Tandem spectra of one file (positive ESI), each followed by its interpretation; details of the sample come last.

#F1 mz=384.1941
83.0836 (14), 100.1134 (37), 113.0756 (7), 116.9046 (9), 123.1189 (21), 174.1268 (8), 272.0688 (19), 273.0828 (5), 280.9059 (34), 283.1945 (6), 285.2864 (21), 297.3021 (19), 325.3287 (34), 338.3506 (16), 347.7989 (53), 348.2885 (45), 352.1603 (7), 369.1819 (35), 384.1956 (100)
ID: Unknown. It comes off at 1031 s.

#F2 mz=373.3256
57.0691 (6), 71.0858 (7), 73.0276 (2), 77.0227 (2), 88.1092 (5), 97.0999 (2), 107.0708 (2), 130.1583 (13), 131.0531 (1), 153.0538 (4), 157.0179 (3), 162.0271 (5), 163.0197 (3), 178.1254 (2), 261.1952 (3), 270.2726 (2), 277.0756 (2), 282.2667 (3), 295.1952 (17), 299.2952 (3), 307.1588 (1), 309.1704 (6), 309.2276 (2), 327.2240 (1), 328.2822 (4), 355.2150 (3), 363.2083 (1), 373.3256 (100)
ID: No confident match or formula. It comes off at 1031 s.

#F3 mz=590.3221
60.0792 (7, C3H10N+), 71.0748 (2), 71.0870 (4, C5H11+), 83.0830 (4), 86.0948 (14, C5H12N+), 89.0586 (10), 104.1069 (73, C5H14NO+), 105.1130 (2), 131.0890 (2), 133.0984 (4), 135.0984 (2), 146.9827 (5), 159.0992 (5, C8H15O3+), 163.1107 (4), 177.1189 (3), 221.1386 (3), 265.1637 (3), 291.2290 (2), 293.1795 (2), 336.0738 (3), 385.2722 (2), 447.2603 (3), 531.2487 (100, C27H41NaO7P+ (loss of C3H9N)), 532.2555 (3), 590.3189 (21, C30H50NNaO7P+ precursor)
ID: A weak lead: LPC 22:6, C30H50NO7P, [M+Na]+. It comes off at 1031 s.

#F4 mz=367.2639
135.1162 (4), 163.1443 (2), 189.1262 (11, C13H17O+), 311.2012 (100, C21H27O2+ (loss of C4H8)), 367.2642 (19, C25H35O2+ precursor)
ID: Ion formula probably C25H35O2+. It comes off at 1032 s.

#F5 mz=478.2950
62.0590 (28, C2H8NO+), 63.0613 (3), 69.0692 (5, C5H9+), 80.0456 (3), 90.0559 (3), 95.0841 (4, C7H11+), 97.0599 (2), 105.1122 (5), 123.1132 (3), 125.1310 (3), 133.1033 (6), 142.0237 (5), 161.1340 (4), 198.0504 (6, C5H13NO5P+), 216.0610 (13, C5H15NO6P+), 240.0994 (4), 263.2410 (2), 264.1623 (2), 275.2003 (3), 278.2129 (4), 296.2926 (2), 306.2725 (7), 337.2192 (6), 337.2739 (100, C21H37O3+), 351.2751 (4), 405.2850 (5), 443.3444 (8), 460.2723 (2)
ID: Probably LPE 18:2, C23H44NO7P, as [M+H]+. It comes off at 1032 s.

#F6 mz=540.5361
57.0698 (4, C4H9+), 89.0593 (9), 98.0943 (5, C6H12N+), 117.0680 (4, C9H9+), 133.0872 (4), 171.0983 (4), 203.1074 (3), 209.1552 (6, C13H21O2+), 256.2617 (33, C16H34NO+), 262.1169 (5), 268.1247 (3), 280.0764 (3), 295.6832 (4), 296.1620 (4), 311.2940 (35, C20H39O2+), 312.2940 (2), 327.2004 (6), 328.2060 (4), 347.1985 (3), 356.1767 (3), 369.3173 (4), 440.2763 (4), 479.1843 (7), 509.3420 (3), 519.8060 (3), 522.2931 (3), 523.4471 (3), 540.5360 (100, C34H70NO3+ precursor)
ID: The ion is C34H70NO3+. A better scan would help confirm this. It comes off at 1032 s.

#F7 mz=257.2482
55.0164 (20, C3H3O+), 55.0563 (8), 57.0697 (100, C4H9+), 67.0529 (4, C5H7+), 71.0867 (22, C5H11+), 81.0710 (12, C6H9+), 83.0491 (20, C5H7O+), 83.0839 (14, C6H11+), 85.0971 (16), 95.0815 (25), 101.0623 (10), 109.1001 (10, C8H13+), 111.0450 (16), 149.1316 (16), 173.1513 (15, C10H21O2+ (loss of C6H12)), 177.1604 (3), 187.1449 (4)
ID: Ion C16H33O2+, likely [M+H]+ of C16H32O2; structure open. Class: Fatty Acyls. It comes off at 1035 s.
Chance of each structure for C16H32O2 [M+H]+: 13% Methyl pentadecanoate, CCCCCCCCCCCCCCC(=O)OC; 7% Palmitic acid, CCCCCCCCCCCCCCCC(=O)O; 80% none of these

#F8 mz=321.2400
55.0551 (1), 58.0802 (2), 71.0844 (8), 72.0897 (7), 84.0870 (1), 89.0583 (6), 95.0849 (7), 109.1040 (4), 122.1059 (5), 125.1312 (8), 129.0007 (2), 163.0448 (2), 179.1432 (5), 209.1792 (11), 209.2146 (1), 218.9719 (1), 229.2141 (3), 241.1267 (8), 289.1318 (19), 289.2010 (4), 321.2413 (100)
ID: No annotation. It comes off at 1036 s.

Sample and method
Sample origin: Mus musculus
Acquired on: 6545 Q-TOF LC/MS
Health: ARDS
Latitude and longitude as deposited: 40.00 N, 83.02 W
Extract: chloroform-methanol-water (1:3:1)
Material: bronchoalveolar lavage fluid
Treatment: ARDS, LPS
Study: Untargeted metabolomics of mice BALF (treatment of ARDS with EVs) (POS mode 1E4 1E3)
